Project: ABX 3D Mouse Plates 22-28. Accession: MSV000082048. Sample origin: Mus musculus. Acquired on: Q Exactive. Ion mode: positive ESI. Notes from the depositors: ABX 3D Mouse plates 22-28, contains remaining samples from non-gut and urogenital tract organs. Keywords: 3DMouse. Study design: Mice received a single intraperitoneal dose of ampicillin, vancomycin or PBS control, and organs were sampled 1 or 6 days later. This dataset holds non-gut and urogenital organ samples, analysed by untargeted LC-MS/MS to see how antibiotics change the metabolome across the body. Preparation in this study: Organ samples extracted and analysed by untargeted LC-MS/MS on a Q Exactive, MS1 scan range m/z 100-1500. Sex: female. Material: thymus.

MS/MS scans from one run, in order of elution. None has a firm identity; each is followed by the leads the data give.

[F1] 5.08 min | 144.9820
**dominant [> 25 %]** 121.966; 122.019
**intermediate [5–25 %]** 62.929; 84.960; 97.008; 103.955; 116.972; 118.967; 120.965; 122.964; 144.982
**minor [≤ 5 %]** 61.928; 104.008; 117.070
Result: Reads as inorganic or metal-containing ion.

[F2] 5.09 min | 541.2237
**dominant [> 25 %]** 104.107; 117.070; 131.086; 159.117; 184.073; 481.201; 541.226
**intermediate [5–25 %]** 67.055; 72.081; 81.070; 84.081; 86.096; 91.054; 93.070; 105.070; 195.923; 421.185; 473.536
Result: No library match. No formula scored well. Small ions: 159.117 C12H15+, 131.086 C10H11+, 117.070 C9H9+, 105.070 C8H9+, 104.107 C5H14NO+, 93.070 C7H9+, 91.054 C7H7+, 86.096 C5H12N+, 84.081 C5H10N+, 81.070 C6H9+, 72.081 C4H10N+, 67.055 C5H7+. Commonly read as 104.107 (choline), though other structures fit.

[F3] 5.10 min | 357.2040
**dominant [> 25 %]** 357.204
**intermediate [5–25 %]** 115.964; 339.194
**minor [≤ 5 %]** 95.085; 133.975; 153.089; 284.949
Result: Best ion formula, uncertain: C20H30NaO4+.

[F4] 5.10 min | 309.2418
**dominant [> 25 %]** 67.055 [C5H7+]; 69.070 [C5H9+]; 71.086 [C5H11+]; 79.054 [C6H7+]; 81.070 [C6H9+]; 93.070 [C7H9+]; 95.086 [C7H11+]; 99.080 [C6H11O+]; 107.086 [C8H11+]; 109.101 [C8H13+]; 123.080 [C8H11O+]; 125.096 [C8H13O+]; 135.117 [C10H15+]; 151.112 [C10H15O+]; 277.216 [C18H29O2+ (CH4O lost)]
**intermediate [5–25 %]** 83.086 [C6H11+]; 121.101 [C9H13+]; 309.242 [precursor]
Result: Likely the lipid FA 18:3;O methyl ester (C19H32O3, [M+H]+).

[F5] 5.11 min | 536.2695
**dominant [> 25 %]** 131.086 [C10H11+]; 159.117 [C12H15+]
**intermediate [5–25 %]** 67.055 [C5H7+]; 79.054 [C6H7+]; 81.070 [C6H9+]; 93.070 [C7H9+]; 104.107; 105.070 [C8H9+]; 117.070 [C9H9+]; 160.120; 184.073 [C9H12O4+•]; 219.138 [C14H19O2+]
**minor [≤ 5 %]** 86.097; 91.054 [C7H7+]
Result: Best ion formula, uncertain: C24H42NO12+. A better scan would help confirm this.

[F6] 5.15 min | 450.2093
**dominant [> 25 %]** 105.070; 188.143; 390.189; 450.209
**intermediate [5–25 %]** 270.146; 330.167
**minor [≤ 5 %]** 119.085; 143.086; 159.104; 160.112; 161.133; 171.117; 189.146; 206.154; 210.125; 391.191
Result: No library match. Candidate ion formulas, none certain: C21H33NNaO8+ (89% of fragment height). Mass differences fit C2H4O2 to 390.189, C6H12O6 to 270.146. Small ions: 171.117 C13H15+, 161.133 C12H17+, 160.112 C11H14N+, 143.086 C11H11+, 119.085 C9H11+, 105.070 C8H9+.

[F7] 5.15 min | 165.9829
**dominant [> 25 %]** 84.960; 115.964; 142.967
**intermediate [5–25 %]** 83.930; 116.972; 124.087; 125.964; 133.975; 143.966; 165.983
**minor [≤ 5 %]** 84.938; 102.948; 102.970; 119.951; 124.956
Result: Reads as inorganic or metal-containing ion.

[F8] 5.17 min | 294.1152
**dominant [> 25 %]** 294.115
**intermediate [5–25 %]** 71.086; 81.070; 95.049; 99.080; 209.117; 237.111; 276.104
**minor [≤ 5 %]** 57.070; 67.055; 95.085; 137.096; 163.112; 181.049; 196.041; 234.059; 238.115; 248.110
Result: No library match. No formula scored well. Mass differences fit H2O to 276.104, CH2O2 to 248.110. Small ions: 163.112 C11H15O+, 137.096 C9H13O+, 99.080 C6H11O+, 95.085 C7H11+, 95.049 C6H7O+, 81.070 C6H9+, 71.086 C5H11+, 67.055 C5H7+, 57.070 C4H9+.

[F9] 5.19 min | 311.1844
**dominant [> 25 %]** 209.117 [C12H17O3+]; 237.112 [C13H17O4+ (C4H10O lost)]
**intermediate [5–25 %]** 57.070 [C4H9+]; 153.055 [C8H9O3+]; 210.120; 238.116; 255.123 [C13H19O5+ (C4H8 lost)]
**minor [≤ 5 %]** 111.044 [C6H7O2+]; 181.050 [C9H9O4+]; 293.174 [C17H25O4+ (H2O lost)]; 311.184 [precursor]
Result: Likely formula C17H26O5 ([M+H]+, ion C17H27O5+).

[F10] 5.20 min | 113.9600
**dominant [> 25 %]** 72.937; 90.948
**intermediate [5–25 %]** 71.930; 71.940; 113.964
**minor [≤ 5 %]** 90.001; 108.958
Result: Reads as inorganic or metal-containing ion.

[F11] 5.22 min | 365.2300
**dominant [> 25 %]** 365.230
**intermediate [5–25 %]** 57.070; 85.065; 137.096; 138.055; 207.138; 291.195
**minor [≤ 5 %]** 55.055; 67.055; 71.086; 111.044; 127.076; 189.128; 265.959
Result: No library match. No formula scored well. Small ions: 138.055 C7H8NO2+, 137.096 C9H13O+, 127.076 C7H11O2+, 111.044 C6H7O2+, 85.065 C5H9O+, 71.086 C5H11+, 67.055 C5H7+, 57.070 C4H9+, 55.055 C4H7+.

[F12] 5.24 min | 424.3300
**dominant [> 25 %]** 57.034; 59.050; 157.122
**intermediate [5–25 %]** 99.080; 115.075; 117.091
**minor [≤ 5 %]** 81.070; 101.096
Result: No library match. No formula scored well. Small ions: 157.122 C9H17O2+, 117.091 C6H13O2+, 115.075 C6H11O2+, 99.080 C6H11O+, 59.050 C3H7O+, 57.034 C3H5O+.

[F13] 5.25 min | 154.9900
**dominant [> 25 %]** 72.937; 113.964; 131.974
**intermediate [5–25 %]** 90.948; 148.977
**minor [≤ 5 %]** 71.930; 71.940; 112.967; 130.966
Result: Reads as inorganic or metal-containing ion.

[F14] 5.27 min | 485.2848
**dominant [> 25 %]** 123.080 [C8H11O+]; 139.075 [C8H11O2+]; 246.185 [C16H24NO+]
**intermediate [5–25 %]** 95.085 [C7H11+]; 105.070 [C8H9+]; 109.065 [C7H9O+]; 145.101 [C11H13+]; 187.148 [C14H19+]; 188.143 [C13H18N+]; 202.159 [C14H20N+]; 204.174 [C14H22N+]; 228.175 [C16H22N+]; 247.189; 288.196 [C18H26NO2+]; 306.206 [C18H28NO3+]; 348.216 [C20H30NO4+]; 366.229 [C20H32NO5+]; 408.238 [C22H34NO6+ (C2H7NO2 lost)]
Result: Likely formula C24H37NO8 ([M+NH4]+, ion C24H41N2O8+).

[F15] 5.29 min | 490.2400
**dominant [> 25 %]** 370.199 [C20H29NNaO4+]; 430.220 [C22H33NNaO6+ (C2H4O2 lost)]; 490.241 [precursor]
**intermediate [5–25 %]** 95.085 [C7H11+]; 242.780; 310.175
Result: Likely formula C24H37NO8 ([M+Na]+, ion C24H37NNaO8+).

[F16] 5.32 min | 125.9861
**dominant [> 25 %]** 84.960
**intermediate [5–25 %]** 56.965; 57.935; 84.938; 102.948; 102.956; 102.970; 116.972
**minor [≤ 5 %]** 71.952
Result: Reads as inorganic or metal-containing ion.

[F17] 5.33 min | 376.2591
**dominant [> 25 %]** 376.259 [precursor]
**intermediate [5–25 %]** 57.070 [C4H9+ (*C(C)(C)C)]; 209.128 [C11H17N2O2+]; 292.201 [C16H26N3O2+ (*Nc1cc(NC(=O)C(C)(C)C)cc(NC(=O)C(C)(C)C)c1)]; 293.185 [C16H25N2O3+ (C5H9N lost)]; 302.186 [C17H24N3O2+ (C4H10O lost)]
**minor [≤ 5 %]** 125.071; 126.055 [C6H8NO2+]; 210.112 [C11H16NO3+]; 218.129 [C12H16N3O+]; 219.114 [C12H15N2O2+]; 275.175 [C16H23N2O2+ (*c1cc(NC(=O)C(C)(C)C)cc(NC(=O)C(C)(C)C)c1)]; 294.187; 303.189; 358.249 [C21H32N3O2+ (H2O lost)]
Result: Likely CC(C)(C)C(=O)Nc1cc(NC(=O)C(C)(C)C)cc(NC(=O)C(C)(C)C)c1 (C21H33N3O3, [M+H]+). Likely class: Benzene and substituted derivatives.
Candidates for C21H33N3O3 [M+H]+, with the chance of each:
0.75 CC(C)(C)C(=O)Nc1cc(NC(=O)C(C)(C)C)cc(NC(=O)C(C)(C)C)c1
0.25 something else

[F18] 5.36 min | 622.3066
**dominant [> 25 %]** 185.132 [C14H17+]; 245.154 [C16H21O2+]
**intermediate [5–25 %]** 67.054 [C5H7+]; 81.070 [C6H9+]; 91.054 [C7H7+]; 93.070 [C7H9+]; 105.070 [C8H9+]; 117.070 [C9H9+]; 119.086 [C9H11+]; 129.070 [C10H9+]; 131.085 [C10H11+]; 143.086 [C11H11+]; 157.101 [C12H13+]
**minor [≤ 5 %]** 70.065; 79.054 [C6H7+]; 86.096; 107.086; 186.135
Result: Best ion formula, uncertain: C28H48NO14+. Likely class: Prenol lipids.
Candidates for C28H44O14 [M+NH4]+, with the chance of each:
0.07 C=C(C(=O)OC)C1CCC2(C)C(OC3OC(CO)C(O)C(O)C3O)CCC(=C)C2C1OC1OC(CO)C(O)C(O)C1O (in silico)
0.03 C=C(C(=O)OC)C1CCC2(C)C(OC3OC(CO)C(OC4OC(CO)C(O)C(O)C4O)C(O)C3O)CCC(=C)C2C1O (in silico)
0.90 something else

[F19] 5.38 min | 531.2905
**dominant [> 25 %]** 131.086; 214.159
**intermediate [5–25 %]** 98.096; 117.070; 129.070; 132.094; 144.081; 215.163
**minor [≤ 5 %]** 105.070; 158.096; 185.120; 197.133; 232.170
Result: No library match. Candidate ion formulas, none certain: C25H43N2O10+ (95% of fragment height). Under C25H43N2O10+: main product ions: 214.159 C15H20N+, 144.081 C10H10N+, 131.086 C10H11+, 129.070 C10H9+, 117.070 C9H9+, 98.096 C6H12N+.

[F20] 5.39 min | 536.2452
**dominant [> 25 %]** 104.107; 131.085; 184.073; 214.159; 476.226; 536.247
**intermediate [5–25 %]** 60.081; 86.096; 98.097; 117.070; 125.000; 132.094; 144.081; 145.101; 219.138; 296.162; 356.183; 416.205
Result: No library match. Candidate ion formulas, none certain: C25H39NNaO10+ (98% of fragment height). Mass differences fit C6H12O6 to 356.183. Small ions: 145.101 C11H13+, 144.081 C10H10N+, 131.085 C10H11+, 117.070 C9H9+, 104.107 C5H14NO+, 98.097 C6H12N+, 86.096 C5H12N+, 60.081 C3H10N+. Commonly read as 104.107 (choline), though other structures fit.

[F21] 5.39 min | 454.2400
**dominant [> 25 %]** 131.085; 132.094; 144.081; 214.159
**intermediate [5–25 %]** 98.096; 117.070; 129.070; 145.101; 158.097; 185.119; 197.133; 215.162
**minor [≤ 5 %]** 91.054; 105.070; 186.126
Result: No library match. Candidate ion formulas, none certain: C27H36NO3S+ (93% of fragment height). Small ions: 158.097 C11H12N+, 145.101 C11H13+, 144.081 C10H10N+, 131.085 C10H11+, 129.070 C10H9+, 117.070 C9H9+, 98.096 C6H12N+.

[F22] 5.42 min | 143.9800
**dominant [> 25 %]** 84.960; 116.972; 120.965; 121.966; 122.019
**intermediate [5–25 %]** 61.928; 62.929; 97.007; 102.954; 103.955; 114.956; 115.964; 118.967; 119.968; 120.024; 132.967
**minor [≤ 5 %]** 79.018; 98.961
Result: Reads as inorganic or metal-containing ion.

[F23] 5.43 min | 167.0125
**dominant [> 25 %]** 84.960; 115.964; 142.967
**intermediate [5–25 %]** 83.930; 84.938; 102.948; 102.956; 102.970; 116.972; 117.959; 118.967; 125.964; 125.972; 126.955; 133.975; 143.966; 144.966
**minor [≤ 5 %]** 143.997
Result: Reads as inorganic or metal-containing ion.

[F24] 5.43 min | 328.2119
**dominant [> 25 %]** 156.066 [C7H10NO3+]; 212.128 [C11H18NO3+]; 254.138 [C13H20NO4+ (C4H10O lost)]
**intermediate [5–25 %]** 114.055 [C5H8NO2+]; 180.065 [C9H10NO3+]; 200.128 [C10H18NO3+]
**minor [≤ 5 %]** 98.060 [C5H8NO+]; 213.133; 255.142; 297.768
Result: Best ion formula, uncertain: C17H30NO5+.

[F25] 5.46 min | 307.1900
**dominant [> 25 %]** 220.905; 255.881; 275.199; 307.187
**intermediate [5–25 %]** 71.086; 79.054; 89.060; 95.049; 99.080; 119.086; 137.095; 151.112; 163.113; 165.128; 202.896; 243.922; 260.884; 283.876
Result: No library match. No formula scored well. Small ions: 165.128 C11H17O+, 151.112 C10H15O+, 119.086 C9H11+, 95.049 C6H7O+, 89.060 C4H9O2+, 79.054 C6H7+, 71.086 C5H11+. Commonly read as 89.060 (polyethylene glycol unit), though other structures fit.
